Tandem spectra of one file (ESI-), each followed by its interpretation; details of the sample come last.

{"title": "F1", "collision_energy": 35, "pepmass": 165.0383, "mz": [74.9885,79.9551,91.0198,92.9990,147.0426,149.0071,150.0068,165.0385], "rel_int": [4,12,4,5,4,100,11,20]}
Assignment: Tentative formulas, best first: C9H9OS- (42% of fragment height). Elutes at 3.2 min.

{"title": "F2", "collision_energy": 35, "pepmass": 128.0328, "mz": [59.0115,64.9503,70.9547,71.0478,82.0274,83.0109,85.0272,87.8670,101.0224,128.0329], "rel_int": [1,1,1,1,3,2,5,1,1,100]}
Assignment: Losses from the precursor: HCN to 101.0224, HNCO to 85.0272, CH3NO to 83.0109, CH2O2 to 82.0274. Elutes at 3.1 min.

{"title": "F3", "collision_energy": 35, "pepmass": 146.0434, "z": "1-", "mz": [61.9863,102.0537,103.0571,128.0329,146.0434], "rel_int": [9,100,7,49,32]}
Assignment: Losses from the precursor: H2O to 128.0329, CO2 to 102.0537. Elutes at 3.1 min.

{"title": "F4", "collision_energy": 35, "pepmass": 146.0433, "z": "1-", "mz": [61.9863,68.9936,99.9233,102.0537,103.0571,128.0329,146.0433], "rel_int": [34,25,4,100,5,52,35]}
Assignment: Losses from the precursor: H2O to 128.0329, CO2 to 102.0537. Elutes at 3.4 min.

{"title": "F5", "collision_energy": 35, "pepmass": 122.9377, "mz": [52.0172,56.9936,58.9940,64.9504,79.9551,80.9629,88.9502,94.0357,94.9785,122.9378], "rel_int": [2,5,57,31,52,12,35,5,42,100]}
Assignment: Likely inorganic or metal-containing ion. Elutes at 3.9 min.

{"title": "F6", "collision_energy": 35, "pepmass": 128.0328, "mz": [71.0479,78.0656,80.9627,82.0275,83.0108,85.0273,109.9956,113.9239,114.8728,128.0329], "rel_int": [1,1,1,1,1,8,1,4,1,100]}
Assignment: Losses from the precursor: HNCO to 85.0273, CH3NO to 83.0108, CH2O2 to 82.0275. Elutes at 3.5 min.

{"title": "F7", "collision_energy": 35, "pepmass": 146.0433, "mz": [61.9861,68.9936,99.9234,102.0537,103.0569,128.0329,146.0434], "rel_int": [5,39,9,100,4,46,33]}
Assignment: Losses from the precursor: H2O to 128.0329, CO2 to 102.0537. Elutes at 3.6 min.

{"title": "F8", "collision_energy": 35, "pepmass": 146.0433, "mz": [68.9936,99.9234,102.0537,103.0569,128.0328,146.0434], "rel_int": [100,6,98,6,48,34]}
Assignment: Losses from the precursor: H2O to 128.0328, CO2 to 102.0537. Elutes at 3.7 min.

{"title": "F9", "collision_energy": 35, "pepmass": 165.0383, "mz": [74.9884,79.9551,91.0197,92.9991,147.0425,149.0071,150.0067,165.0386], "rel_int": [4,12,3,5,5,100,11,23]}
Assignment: Tentative formulas, best first: C9H9OS- (38% of fragment height). Elutes at 3.3 min.

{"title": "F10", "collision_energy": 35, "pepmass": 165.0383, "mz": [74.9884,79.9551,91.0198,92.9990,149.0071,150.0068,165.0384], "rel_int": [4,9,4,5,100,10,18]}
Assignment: Tentative formulas, best first: C9H9OS- (47% of fragment height). Elutes at 3.0 min.

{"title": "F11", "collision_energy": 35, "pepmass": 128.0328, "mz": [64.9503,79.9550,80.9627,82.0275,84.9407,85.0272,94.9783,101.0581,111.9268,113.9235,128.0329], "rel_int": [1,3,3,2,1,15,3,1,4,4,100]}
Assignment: Losses from the precursor: HNCO to 85.0272, CH2O2 to 82.0275. Elutes at 3.8 min.

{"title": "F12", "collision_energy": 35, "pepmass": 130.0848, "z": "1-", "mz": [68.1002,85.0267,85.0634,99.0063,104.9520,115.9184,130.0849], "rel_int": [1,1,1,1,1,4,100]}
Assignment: Losses from the precursor: CH3NO to 85.0634, C2H7N to 85.0267. Elutes at 3.2 min.

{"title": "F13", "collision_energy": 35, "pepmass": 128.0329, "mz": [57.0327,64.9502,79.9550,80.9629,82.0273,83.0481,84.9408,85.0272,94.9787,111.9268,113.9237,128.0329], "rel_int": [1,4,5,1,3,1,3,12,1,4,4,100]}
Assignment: Losses from the precursor: HNCO to 85.0272, CH2O2 to 82.0273. Elutes at 4.0 min.

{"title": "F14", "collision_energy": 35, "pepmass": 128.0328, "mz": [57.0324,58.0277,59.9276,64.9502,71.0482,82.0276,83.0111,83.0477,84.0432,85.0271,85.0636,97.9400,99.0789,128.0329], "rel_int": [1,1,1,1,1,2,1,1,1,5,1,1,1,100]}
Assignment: Losses from the precursor: HNCO to 85.0271, CO2 to 84.0432, CH3NO to 83.0111, CH2O2 to 82.0276. Elutes at 2.9 min.

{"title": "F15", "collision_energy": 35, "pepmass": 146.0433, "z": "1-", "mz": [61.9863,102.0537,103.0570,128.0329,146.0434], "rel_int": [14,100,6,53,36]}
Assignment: Losses from the precursor: H2O to 128.0329, CO2 to 102.0537. Elutes at 3.3 min.

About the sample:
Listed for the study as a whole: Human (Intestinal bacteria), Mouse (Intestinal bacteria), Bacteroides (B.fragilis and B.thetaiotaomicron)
Acquired on: Thermo Q-Exactive HF
Material: microbial cells
Method: HILIC-HRMS
Time: 24 h
Treatment: 13C-labelled inulin tracer
Project: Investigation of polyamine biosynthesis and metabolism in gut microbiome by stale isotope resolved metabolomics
